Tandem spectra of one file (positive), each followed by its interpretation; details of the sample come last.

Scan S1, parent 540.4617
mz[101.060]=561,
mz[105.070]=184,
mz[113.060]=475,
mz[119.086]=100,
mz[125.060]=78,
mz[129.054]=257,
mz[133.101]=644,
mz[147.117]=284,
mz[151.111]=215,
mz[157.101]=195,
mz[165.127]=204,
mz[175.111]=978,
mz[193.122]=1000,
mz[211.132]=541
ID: Fragments with one fitting formula: 157.101 C12H13+, 147.117 C11H15+, 133.101 C10H13+, 119.086 C9H11+, 113.060 C6H9O2+, 105.070 C8H9+, 101.060 C5H9O2+. tR 502 s.

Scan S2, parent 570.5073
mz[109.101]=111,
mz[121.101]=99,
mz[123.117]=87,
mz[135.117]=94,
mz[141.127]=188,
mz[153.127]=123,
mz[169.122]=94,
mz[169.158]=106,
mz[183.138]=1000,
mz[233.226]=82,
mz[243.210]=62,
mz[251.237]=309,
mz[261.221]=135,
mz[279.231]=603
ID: Fragments with one fitting formula: 169.122 C10H17O2+, 135.117 C10H15+, 123.117 C9H15+, 121.101 C9H13+, 109.101 C8H13+. tR 512 s.

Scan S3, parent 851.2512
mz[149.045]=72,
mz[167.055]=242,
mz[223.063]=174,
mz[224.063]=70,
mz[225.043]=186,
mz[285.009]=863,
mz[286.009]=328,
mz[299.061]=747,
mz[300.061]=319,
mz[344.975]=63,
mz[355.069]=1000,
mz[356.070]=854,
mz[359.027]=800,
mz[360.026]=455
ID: Reads as siloxane background ion. (p = 0.95). tR 511 s.

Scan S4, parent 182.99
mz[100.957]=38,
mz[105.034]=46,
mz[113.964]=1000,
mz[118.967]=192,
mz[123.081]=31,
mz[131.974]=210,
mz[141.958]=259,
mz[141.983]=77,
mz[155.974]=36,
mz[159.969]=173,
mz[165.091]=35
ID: Reads as inorganic or metal-containing ion. (p = 0.80). tR 500 s.

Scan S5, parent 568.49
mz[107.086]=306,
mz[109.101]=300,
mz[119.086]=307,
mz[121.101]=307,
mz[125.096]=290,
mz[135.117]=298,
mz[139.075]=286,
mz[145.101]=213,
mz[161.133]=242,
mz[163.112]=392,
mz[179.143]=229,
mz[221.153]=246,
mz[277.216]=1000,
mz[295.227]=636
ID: Fragments with one fitting formula: 161.133 C12H17+, 145.101 C11H13+, 135.117 C10H15+, 125.096 C8H13O+, 121.101 C9H13+, 119.086 C9H11+, 109.101 C8H13+, 107.086 C8H11+. tR 509 s.

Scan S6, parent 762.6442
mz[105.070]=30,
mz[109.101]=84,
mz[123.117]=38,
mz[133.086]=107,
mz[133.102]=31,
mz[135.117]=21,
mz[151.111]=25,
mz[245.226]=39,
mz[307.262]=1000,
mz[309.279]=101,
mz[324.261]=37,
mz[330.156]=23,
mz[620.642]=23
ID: Fragments with one fitting formula: 133.086 C6H13O3+, 109.101 C8H13+. tR 504 s.

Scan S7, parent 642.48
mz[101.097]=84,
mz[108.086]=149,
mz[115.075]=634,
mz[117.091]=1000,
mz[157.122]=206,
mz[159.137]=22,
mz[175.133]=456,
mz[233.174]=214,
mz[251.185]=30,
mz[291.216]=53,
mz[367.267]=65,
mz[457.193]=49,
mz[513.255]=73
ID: Fragments with one fitting formula: 157.122 C9H17O2+, 117.091 C6H13O2+, 115.075 C6H11O2+, 101.097 C6H13O+. tR 515 s.

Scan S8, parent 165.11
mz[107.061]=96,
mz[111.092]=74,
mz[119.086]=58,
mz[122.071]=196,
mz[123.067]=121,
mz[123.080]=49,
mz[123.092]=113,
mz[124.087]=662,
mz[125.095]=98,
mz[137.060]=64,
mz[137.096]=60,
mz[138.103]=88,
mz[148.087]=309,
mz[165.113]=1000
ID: Fragments with one fitting formula: 111.092 C6H11N2+. tR 517 s.

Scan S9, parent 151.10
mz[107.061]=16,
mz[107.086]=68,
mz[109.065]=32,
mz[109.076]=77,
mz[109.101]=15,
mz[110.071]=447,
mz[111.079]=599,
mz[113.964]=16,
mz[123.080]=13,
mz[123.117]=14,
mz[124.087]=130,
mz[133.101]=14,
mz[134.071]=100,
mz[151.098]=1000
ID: Fragments with one fitting formula: 109.076 C6H9N2+, 107.086 C8H11+. tR 508 s.

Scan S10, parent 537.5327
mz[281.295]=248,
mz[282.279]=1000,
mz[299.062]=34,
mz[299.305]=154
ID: Unknown. tR 504 s.

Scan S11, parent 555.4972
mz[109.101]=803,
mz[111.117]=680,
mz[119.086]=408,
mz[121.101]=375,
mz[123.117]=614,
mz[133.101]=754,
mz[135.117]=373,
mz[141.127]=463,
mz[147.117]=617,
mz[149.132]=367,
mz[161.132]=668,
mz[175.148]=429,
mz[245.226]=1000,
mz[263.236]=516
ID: Fragments with one fitting formula: 161.132 C12H17+, 149.132 C11H17+, 147.117 C11H15+, 135.117 C10H15+, 133.101 C10H13+, 123.117 C9H15+, 121.101 C9H13+, 119.086 C9H11+, 111.117 C8H15+, 109.101 C8H13+. tR 512 s.

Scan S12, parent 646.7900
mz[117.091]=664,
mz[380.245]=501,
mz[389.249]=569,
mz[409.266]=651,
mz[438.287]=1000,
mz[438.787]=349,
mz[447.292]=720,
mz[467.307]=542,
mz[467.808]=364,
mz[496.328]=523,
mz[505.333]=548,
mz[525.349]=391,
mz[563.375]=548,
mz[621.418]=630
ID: Fragments with one fitting formula: 117.091 C6H13O2+. tR 514 s.

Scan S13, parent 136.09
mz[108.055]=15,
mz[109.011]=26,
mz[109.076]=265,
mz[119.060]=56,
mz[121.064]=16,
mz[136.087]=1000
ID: Not annotated. tR 510 s.

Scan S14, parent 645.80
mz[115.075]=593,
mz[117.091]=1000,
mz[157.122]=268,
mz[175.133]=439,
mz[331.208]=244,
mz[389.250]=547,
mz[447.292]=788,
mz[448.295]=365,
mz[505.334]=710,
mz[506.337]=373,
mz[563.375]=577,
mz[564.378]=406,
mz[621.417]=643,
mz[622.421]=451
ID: Fragments with one fitting formula: 117.091 C6H13O2+, 115.075 C6H11O2+. tR 516 s.

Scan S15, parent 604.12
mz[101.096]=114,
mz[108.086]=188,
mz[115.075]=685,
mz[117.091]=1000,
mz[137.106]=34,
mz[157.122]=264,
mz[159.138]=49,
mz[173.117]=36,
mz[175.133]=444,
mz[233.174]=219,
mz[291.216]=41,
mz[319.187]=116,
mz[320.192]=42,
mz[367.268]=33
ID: Fragments with one fitting formula: 117.091 C6H13O2+, 115.075 C6H11O2+, 101.096 C6H13O+. tR 500 s.

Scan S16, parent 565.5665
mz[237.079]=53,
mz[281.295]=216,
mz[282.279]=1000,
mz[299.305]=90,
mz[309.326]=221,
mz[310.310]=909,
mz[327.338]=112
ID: Unknown. tR 514 s.

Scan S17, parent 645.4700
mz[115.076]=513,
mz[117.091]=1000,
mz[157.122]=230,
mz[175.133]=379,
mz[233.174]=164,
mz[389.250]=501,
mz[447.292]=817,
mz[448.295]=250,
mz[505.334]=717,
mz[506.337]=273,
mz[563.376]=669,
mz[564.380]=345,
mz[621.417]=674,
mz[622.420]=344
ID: Fragments with one fitting formula: 117.091 C6H13O2+, 115.076 C6H11O2+. tR 512 s.

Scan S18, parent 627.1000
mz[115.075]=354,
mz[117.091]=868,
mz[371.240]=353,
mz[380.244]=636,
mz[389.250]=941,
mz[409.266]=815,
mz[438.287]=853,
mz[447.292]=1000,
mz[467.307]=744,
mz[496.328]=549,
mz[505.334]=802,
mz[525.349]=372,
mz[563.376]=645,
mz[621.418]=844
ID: Fragments with one fitting formula: 117.091 C6H13O2+, 115.075 C6H11O2+. tR 506 s.

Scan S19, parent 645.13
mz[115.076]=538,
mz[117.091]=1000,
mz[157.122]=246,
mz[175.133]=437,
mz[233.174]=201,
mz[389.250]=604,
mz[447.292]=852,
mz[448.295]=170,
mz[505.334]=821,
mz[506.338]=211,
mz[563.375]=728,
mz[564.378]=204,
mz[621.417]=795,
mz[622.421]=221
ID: Fragments with one fitting formula: 117.091 C6H13O2+, 115.076 C6H11O2+. tR 512 s.

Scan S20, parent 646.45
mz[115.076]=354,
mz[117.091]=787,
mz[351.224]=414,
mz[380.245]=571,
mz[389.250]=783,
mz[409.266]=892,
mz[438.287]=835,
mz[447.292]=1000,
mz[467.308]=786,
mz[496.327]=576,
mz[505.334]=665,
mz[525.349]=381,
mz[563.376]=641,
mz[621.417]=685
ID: Fragments with one fitting formula: 117.091 C6H13O2+, 115.076 C6H11O2+. tR 514 s.

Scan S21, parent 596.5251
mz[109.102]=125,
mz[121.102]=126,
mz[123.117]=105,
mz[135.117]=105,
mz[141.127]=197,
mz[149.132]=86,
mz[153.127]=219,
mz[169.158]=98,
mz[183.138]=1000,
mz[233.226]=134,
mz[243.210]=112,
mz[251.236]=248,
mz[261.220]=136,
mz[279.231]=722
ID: Fragments with one fitting formula: 153.127 C10H17O+, 149.132 C11H17+, 135.117 C10H15+, 123.117 C9H15+, 121.102 C9H13+, 109.102 C8H13+. tR 513 s.

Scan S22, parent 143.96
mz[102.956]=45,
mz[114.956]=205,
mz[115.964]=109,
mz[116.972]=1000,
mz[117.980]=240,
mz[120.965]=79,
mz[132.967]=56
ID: Reads as inorganic or metal-containing ion. (p = 0.80). tR 503 s.

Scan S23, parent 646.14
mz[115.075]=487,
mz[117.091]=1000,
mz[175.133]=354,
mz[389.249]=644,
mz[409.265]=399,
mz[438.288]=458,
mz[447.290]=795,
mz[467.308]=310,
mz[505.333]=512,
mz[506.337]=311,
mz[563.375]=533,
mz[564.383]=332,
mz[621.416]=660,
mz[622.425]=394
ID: Fragments with one fitting formula: 117.091 C6H13O2+, 115.075 C6H11O2+. tR 516 s.

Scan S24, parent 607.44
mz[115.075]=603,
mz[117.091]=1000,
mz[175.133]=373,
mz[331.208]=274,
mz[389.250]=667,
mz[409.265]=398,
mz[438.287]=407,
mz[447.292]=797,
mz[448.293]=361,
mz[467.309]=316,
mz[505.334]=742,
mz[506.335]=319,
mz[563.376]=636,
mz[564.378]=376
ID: Fragments with one fitting formula: 117.091 C6H13O2+, 115.075 C6H11O2+. tR 500 s.

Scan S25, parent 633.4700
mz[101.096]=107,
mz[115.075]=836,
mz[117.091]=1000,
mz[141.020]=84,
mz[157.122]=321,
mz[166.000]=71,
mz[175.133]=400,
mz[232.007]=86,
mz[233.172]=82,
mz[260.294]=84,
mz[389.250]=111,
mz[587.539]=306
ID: Fragments with one fitting formula: 117.091 C6H13O2+, 115.075 C6H11O2+, 101.096 C6H13O+. tR 515 s.

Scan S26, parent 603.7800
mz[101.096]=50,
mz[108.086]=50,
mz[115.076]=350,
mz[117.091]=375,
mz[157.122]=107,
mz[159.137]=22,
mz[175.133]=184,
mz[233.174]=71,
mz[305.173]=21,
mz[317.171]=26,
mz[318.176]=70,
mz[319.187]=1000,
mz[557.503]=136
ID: Fragments with one fitting formula: 157.122 C9H17O2+, 117.091 C6H13O2+, 115.076 C6H11O2+. tR 501 s.

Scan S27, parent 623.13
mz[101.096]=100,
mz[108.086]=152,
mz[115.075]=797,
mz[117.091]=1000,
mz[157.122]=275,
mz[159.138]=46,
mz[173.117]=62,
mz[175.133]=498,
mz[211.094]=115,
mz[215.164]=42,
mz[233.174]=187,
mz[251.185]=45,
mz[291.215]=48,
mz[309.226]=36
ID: Fragments with one fitting formula: 117.091 C6H13O2+, 115.075 C6H11O2+, 101.096 C6H13O+. tR 507 s.

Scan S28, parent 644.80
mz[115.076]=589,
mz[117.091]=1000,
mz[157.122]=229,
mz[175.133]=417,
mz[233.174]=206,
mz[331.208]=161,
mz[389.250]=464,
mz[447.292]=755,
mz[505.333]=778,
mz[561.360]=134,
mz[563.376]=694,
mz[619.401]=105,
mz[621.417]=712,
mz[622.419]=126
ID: Fragments with one fitting formula: 117.091 C6H13O2+, 115.076 C6H11O2+. tR 512 s.

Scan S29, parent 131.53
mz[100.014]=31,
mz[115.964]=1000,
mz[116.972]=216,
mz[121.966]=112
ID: Reads as inorganic or metal-containing ion. (p = 0.80). tR 502 s.

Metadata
Organisms in the study include: Homo sapiens, Felis catus
Acquired on: qExactive
Study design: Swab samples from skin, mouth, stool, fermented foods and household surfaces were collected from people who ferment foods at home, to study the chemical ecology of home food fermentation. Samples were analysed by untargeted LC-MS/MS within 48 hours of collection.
Extract: 70% methanol swab extract
Method: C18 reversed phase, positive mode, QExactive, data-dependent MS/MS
Data set: Fermentation Festival Samples GNPS
Tags: Fermentation
